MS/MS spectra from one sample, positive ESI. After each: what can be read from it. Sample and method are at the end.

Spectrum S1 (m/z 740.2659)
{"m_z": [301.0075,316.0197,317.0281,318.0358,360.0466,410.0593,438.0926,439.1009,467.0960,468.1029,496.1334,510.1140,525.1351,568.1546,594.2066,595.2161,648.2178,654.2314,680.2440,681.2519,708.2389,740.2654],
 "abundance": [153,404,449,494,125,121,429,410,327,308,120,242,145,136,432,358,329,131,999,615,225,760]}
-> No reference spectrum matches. Candidate ion formulas, none certain: C36H42N3O14+ (score 0.13, explains 100%). Neutral losses: C2H4O2 to 680.2440. It comes off at 13.2 min.

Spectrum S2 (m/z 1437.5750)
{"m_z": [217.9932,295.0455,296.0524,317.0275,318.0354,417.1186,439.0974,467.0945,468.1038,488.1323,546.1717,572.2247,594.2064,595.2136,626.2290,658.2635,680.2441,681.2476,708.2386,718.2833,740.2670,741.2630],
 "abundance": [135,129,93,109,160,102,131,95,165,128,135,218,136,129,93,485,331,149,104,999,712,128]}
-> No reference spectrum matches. Formula: undetermined. It comes off at 13.2 min.

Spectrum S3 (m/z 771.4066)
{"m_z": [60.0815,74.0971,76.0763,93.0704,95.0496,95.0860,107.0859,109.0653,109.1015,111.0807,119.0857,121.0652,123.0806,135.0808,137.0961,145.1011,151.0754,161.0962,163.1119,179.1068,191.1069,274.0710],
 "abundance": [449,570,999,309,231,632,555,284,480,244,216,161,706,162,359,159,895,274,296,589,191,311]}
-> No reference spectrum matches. Formula: undetermined. By mass alone: 163.1119 C11H15O+, 151.0754 C9H11O2+, 145.1011 C11H13+, 137.0961 C9H13O+, 135.0808 C9H11O+, 123.0806 C8H11O+, 121.0652 C8H9O+, 119.0857 C9H11+, 111.0807 C7H11O+, 109.1015 C8H13+, 109.0653 C7H9O+, 107.0859 C8H11+, 95.0860 C7H11+, 95.0496 C6H7O+, 93.0704 C7H9+. It comes off at 13.2 min.

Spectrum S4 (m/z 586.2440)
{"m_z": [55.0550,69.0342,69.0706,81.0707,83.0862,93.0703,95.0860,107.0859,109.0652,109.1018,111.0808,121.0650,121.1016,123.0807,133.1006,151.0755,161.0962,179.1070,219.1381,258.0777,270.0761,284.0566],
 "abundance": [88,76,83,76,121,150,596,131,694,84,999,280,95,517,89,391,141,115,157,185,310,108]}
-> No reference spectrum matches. Candidate ion formulas, none certain: C34H36NO8+ (score 0.68, explains 76%). The first would be C34H35NO8 as [M+H]+. Assuming C34H36NO8+: fragment formulas: 284.0566 C15H10NO5+, 270.0761 C15H12NO4+, 219.1381 C14H19O2+, 179.1070 C11H15O2+, 161.0962 C11H13O+, 151.0755 C9H11O2+, 133.1006 C10H13+, 123.0807 C8H11O+, 121.1016 C9H13+, 121.0650 C8H9O+, 111.0808 C7H11O+, 109.1018 C8H13+, 109.0652 C7H9O+, 107.0859 C8H11+, 95.0860 C7H11+, 93.0703 C7H9+, 83.0862 C6H11+, 81.0707 C6H9+, 69.0706 C5H9+, 69.0342 C4H5O+, 55.0550 C4H7+. It comes off at 13.2 min.

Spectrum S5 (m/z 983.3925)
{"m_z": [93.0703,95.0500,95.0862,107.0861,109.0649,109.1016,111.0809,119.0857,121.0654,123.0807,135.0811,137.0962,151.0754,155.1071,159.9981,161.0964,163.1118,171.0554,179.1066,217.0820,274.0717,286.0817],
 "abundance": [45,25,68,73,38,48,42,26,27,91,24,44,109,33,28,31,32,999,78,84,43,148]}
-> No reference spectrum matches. Formula: undetermined. By mass alone: 123.0807 C8H11O+, 107.0861 C8H11+. It comes off at 13.1 min.

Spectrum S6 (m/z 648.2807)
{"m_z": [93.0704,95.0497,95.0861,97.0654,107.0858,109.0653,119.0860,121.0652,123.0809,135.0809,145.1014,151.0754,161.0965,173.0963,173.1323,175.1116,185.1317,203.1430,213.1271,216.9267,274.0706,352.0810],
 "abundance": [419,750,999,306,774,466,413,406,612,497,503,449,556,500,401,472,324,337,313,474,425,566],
 "ion": ["C7H9+","C6H7O+","C7H11+","C6H9O+","C8H11+","C7H9O+","C9H11+","C8H9O+","C8H11O+","C9H11O+","C11H13+","C9H11O2+","C11H13O+","C12H13O+","C13H17+","C12H15O+","C14H17+","C14H19O+","C15H17O+","","C14H12NO5+","C19H14NO6+"]}
-> Best ion formula, uncertain: C36H42NO10+. Confidence 0.81. It comes off at 13.2 min.

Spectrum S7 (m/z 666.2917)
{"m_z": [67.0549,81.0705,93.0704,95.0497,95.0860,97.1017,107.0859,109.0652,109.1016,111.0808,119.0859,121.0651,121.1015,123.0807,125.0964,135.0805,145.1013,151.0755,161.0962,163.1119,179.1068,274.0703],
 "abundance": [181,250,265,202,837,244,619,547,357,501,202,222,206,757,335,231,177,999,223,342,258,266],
 "ion": ["C5H7+","C6H9+","C7H9+","C6H7O+","C7H11+","C7H13+","C8H11+","C7H9O+","C8H13+","C7H11O+","C9H11+","C8H9O+","C9H13+","C8H11O+","C8H13O+","C9H11O+","C11H13+","C9H11O2+","C11H13O+","C11H15O+","C11H15O2+",""]}
-> Best ion formula, uncertain: C36H44NO11+. Confidence 0.83. It comes off at 13.2 min.

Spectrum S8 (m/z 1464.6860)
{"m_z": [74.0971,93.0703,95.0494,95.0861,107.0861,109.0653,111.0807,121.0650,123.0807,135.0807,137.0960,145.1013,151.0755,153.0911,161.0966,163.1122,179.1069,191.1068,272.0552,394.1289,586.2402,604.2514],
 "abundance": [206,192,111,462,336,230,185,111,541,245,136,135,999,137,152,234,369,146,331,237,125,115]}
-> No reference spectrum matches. Formula: undetermined. By mass alone: 163.1122 C11H15O+, 153.0911 C9H13O2+, 151.0755 C9H11O2+, 145.1013 C11H13+, 137.0960 C9H13O+, 135.0807 C9H11O+, 123.0807 C8H11O+, 121.0650 C8H9O+, 111.0807 C7H11O+, 109.0653 C7H9O+, 107.0861 C8H11+, 95.0494 C6H7O+, 93.0703 C7H9+. It comes off at 13.3 min.

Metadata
Acquired on: Q Exactive HF
Preparation in this study: Mixture of known natural product standards analysed on a Q Exactive HF with DDA MS/MS or all-ion fragmentation.
Sample: material: mixture of known natural products; method: data dependent acquisition MS/MS (DDA), Q Exactive HF; run type: standard
Data set: DDA MS/MS and AIF of a mixture of known Natural Products.
